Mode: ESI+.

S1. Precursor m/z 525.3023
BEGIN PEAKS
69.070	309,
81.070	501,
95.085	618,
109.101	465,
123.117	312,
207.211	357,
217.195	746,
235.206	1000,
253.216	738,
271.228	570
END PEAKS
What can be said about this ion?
Candidate ion formulas, none certain: C32H45O4S+ (96% of fragment height); C26H46NaO9+ (96% of fragment height). Low-mass fragments fit 109.101 C8H13+, 95.085 C7H11+, 81.070 C6H9+. Retention 4.7 min.

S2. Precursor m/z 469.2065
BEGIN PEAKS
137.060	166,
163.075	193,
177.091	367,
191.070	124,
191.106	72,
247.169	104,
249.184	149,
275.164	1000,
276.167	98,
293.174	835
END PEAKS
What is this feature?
Peaks explained: 293.174 C17H25O4+, 275.164 C17H23O3+, 177.091 C11H13O2+, 163.075 C10H11O2+. Likely formula C23H32O10 ([M+H]+, ion C23H33O10+). Estimated probability 0.74. Retention 4.7 min.
Candidates for C23H32O10 [M+H]+, with the chance of each: COc1cc(OC2OC(C(=O)O)C(O)C(O)C2O)cc2c1C(=O)OC(C)CCCCCCC2 (in silico), p=0.13; other, p=0.87

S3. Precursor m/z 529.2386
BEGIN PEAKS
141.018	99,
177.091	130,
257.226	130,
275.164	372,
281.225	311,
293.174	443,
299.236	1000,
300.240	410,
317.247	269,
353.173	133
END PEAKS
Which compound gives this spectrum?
Candidate ion formulas, none certain: C24H37N2O11+ (96% of fragment height). Low-mass fragments fit 141.018 C6H5O4+. Retention 4.7 min.

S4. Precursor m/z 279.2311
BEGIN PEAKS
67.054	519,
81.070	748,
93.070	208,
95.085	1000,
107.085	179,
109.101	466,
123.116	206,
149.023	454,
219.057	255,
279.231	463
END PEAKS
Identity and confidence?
Low-mass fragments fit 95.085 C7H11+, 81.070 C6H9+, 67.054 C5H7+. Retention 4.7 min.

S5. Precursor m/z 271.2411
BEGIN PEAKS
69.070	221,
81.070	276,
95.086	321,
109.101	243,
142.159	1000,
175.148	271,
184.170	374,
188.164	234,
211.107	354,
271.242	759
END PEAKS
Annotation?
Ion formula probably C20H31+. This ion alone may not settle the call. Retention 4.7 min.

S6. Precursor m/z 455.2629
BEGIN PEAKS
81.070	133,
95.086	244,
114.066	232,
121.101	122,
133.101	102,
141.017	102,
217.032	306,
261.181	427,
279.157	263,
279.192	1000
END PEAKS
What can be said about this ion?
Composition C24H39O8+; not identified further. This scan alone may not settle the call. Much of the strong signal is not assigned to this ion. Retention 4.8 min.

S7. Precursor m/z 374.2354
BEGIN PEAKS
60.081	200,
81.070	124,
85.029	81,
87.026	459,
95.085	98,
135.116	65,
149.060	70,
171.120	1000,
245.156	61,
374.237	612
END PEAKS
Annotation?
Candidate ion formulas, none certain: C19H36NO4S+ (86% of fragment height). If right, neutral C19H35NO4S, [M+H]+. Low-mass fragments fit 95.085 C7H11+, 81.070 C6H9+, 60.081 C3H10N+. Retention 4.8 min.

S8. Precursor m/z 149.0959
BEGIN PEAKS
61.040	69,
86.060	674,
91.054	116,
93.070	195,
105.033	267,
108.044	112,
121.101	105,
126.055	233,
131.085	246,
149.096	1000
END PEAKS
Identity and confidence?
Composition C10H13O+; not identified further. Retention 4.9 min.

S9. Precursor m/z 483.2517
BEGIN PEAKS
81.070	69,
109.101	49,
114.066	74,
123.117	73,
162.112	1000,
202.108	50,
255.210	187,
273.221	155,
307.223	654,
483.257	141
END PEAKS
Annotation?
Candidate ion formulas, none certain: C24H39N2O6S+ (92% of fragment height). Low-mass fragments fit 162.112 C7H16NO3+, 123.117 C9H15+, 114.066 C4H8N3O+. Retention 4.9 min.

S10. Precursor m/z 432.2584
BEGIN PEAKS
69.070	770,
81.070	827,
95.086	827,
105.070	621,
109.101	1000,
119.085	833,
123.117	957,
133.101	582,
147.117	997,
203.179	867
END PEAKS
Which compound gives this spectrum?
Likely formula C21H34O8 ([M+NH4]+, ion C21H38NO8+). Estimated probability 0.90. Retention 4.9 min.

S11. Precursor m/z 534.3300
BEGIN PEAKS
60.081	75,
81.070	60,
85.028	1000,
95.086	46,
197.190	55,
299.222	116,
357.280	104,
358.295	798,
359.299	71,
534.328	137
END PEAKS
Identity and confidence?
Low-mass fragments fit 85.028 C4H5O2+, 81.070 C6H9+, 60.081 C3H10N+. Retention 5.0 min.

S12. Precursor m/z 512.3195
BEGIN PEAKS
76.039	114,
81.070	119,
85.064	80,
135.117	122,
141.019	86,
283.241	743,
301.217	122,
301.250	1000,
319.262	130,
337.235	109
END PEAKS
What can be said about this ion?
Likely formula C27H42O8 ([M+NH4]+, ion C27H46NO8+). Class: Steroids and steroid derivatives. This scan alone may not settle the call. Estimated probability 0.86. Retention 5.0 min.
Candidates for C27H42O8 [M+NH4]+, with the chance of each: CC(=O)C1CCC2C3CCC4CC(OC5OC(C(=O)O)C(O)C(O)C5O)CCC4(C)C3CCC12C (in silico), p=0.15; other, p=0.85

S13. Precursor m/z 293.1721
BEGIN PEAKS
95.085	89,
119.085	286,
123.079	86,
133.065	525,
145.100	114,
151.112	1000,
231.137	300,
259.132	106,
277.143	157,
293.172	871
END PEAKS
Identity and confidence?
Likely formula C15H26O4 ([M+Na]+, ion C15H26NaO4+). This ion alone may not settle the call. Estimated probability 0.72. Retention 5.0 min.

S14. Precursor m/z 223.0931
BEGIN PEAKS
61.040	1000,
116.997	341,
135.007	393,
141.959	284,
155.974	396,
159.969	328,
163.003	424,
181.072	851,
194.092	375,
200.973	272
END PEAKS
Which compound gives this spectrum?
Precursor loses C6H10O5 to 61.040. Retention 5.1 min.

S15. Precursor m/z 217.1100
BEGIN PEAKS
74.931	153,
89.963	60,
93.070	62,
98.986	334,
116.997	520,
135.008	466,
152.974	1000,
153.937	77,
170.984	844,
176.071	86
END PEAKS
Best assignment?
Low-mass fragments fit 93.070 C7H9+. Retention 5.1 min.

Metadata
Species: Homo sapiens
Mass spectrometer: Q Exactive
Preparation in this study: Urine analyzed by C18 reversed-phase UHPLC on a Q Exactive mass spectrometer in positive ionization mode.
This injection: method: C18 RP-UHPLC positive mode, Q Exactive; clinical group: type 1 diabetes; material: urine
Project: SEED Grants - - Urine
Accession: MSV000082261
